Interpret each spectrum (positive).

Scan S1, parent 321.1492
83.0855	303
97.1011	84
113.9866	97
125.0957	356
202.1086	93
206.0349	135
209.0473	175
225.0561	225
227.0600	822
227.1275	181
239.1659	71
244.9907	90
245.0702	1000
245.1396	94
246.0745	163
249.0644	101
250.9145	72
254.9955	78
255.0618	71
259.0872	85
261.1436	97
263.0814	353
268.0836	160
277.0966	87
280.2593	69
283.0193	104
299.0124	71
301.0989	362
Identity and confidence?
Fragments with one fitting formula: 97.1011 C7H13+, 83.0855 C6H11+. No confident formula. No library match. Retention 32.6 min.

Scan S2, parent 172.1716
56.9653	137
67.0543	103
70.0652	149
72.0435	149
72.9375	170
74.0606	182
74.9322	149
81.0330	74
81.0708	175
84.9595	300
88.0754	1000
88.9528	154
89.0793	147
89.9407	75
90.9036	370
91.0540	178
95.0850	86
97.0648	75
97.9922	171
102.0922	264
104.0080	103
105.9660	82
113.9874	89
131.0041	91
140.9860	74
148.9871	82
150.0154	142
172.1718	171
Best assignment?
Fragments with one fitting formula: 102.0922 C5H12NO+, 74.0606 C3H8NO+, 70.0652 C4H8N+. No confident formula. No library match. Retention 32.1 min.

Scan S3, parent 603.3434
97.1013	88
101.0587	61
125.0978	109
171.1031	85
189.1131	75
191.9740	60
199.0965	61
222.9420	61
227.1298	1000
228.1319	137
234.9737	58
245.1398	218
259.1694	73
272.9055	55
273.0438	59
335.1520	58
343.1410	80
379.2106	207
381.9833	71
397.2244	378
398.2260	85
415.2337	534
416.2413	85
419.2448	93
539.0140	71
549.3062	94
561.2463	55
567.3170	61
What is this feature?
Fragments with one fitting formula: 97.1013 C7H13+. No confident formula. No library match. Retention 31.7 min.

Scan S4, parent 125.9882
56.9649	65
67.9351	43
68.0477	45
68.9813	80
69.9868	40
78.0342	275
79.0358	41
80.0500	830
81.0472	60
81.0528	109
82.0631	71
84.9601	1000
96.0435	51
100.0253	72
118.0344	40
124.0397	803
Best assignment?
No confident formula. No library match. Retention 32.6 min.

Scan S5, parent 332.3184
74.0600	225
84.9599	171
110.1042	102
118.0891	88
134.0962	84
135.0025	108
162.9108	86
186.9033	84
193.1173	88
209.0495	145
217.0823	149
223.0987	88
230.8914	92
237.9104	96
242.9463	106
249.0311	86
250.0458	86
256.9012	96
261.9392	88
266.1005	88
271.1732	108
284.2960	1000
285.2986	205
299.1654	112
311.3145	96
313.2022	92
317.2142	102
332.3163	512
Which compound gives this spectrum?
Fragments with one fitting formula: 74.0600 C3H8NO+. No confident formula. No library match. Retention 31.8 min.

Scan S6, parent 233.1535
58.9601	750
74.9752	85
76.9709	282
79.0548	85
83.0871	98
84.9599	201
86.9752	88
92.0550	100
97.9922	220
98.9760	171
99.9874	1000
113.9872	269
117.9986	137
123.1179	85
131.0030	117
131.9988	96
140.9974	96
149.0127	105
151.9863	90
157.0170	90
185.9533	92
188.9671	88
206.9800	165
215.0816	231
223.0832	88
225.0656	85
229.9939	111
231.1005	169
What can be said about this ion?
Fragments with one fitting formula: 123.1179 C9H15+, 79.0548 C6H7+. No confident formula. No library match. Retention 32.7 min.

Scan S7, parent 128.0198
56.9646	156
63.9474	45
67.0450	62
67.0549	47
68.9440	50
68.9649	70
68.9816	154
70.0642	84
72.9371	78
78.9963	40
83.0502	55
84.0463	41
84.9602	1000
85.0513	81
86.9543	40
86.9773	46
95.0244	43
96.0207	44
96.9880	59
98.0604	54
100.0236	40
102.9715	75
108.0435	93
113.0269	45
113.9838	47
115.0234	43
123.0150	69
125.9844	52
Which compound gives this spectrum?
No confident formula. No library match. Retention 30.9 min.

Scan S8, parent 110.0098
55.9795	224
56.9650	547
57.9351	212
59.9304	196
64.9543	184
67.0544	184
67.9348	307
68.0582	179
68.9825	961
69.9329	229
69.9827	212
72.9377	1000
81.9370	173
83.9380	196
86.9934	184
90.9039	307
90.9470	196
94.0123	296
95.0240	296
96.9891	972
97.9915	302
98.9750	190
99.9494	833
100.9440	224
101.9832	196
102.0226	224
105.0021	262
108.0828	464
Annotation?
Mass differences fit 3 H2O to 55.9795. No confident formula. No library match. Retention 30.9 min.

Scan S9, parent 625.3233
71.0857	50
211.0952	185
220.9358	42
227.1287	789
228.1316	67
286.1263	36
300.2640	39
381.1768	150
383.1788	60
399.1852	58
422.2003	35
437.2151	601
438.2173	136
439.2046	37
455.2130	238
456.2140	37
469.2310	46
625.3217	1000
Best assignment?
Ion formula probably C30H50NaO12+. Retention 32.5 min.
Assigned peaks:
- 625.3217 = C30H50NaO12+ precursor
- 469.2310 = C20H37O12+
- 399.1852 = C16H31O11+
- 381.1768 = C16H29O10+
- 227.1287 = C12H19O4+
- 211.0952 = C9H16NaO4+
- 71.0857 = C5H11+

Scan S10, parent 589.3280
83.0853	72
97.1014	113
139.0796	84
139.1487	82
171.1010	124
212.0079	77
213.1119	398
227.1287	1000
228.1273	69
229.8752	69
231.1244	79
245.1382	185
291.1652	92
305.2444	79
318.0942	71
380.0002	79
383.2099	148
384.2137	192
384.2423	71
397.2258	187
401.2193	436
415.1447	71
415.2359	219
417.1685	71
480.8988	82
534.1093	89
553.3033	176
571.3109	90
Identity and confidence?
Fragments with one fitting formula: 139.1487 C10H19+, 97.1014 C7H13+, 83.0853 C6H11+. No confident formula. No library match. Retention 31.3 min.

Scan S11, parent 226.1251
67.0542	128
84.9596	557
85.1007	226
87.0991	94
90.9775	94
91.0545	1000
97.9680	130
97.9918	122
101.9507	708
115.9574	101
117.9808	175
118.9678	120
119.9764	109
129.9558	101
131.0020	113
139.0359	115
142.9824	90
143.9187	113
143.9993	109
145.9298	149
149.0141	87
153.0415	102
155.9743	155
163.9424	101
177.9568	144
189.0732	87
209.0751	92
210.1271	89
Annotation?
Fragments with one fitting formula: 91.0545 C7H7+, 85.1007 C6H13+, 67.0542 C5H7+. No confident formula. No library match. Retention 32.1 min.

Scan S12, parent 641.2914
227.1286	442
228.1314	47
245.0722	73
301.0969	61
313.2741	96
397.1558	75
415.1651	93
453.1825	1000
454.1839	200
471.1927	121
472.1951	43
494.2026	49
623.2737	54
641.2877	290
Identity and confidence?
Ion formula probably C30H50KO12+. Another ion of the same compound would help confirm this. Much of the strong signal is not assigned to this ion. Retention 32.5 min.

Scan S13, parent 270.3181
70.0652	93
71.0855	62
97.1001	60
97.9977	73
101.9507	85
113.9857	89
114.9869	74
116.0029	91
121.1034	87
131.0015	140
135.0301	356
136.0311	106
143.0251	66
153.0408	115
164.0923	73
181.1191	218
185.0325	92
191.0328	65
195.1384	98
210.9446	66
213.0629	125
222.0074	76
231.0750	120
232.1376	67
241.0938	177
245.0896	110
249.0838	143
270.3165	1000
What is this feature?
Fragments with one fitting formula: 70.0652 C4H8N+. No confident formula. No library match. Retention 31.9 min.

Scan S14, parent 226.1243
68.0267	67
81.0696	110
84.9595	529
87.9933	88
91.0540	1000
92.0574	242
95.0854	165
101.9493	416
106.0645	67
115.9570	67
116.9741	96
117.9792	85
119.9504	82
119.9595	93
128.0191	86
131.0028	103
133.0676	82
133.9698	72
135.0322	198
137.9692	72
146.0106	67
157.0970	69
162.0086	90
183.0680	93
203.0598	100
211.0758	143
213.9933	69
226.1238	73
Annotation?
Fragments with one fitting formula: 95.0854 C7H11+, 91.0540 C7H7+, 81.0696 C6H9+. No confident formula. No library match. Retention 32.1 min.

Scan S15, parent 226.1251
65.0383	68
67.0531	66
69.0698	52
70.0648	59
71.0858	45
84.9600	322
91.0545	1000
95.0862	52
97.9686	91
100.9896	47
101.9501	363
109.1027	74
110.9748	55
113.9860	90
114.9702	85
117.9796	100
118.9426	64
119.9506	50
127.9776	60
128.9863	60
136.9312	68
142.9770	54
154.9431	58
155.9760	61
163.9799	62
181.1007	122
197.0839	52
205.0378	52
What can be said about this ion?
Fragments with one fitting formula: 95.0862 C7H11+, 91.0545 C7H7+, 70.0648 C4H8N+, 69.0698 C5H9+, 65.0383 C5H5+. No confident formula. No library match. Retention 32.2 min.

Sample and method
Acquired on: maXis
Sample: run type: blank
Project: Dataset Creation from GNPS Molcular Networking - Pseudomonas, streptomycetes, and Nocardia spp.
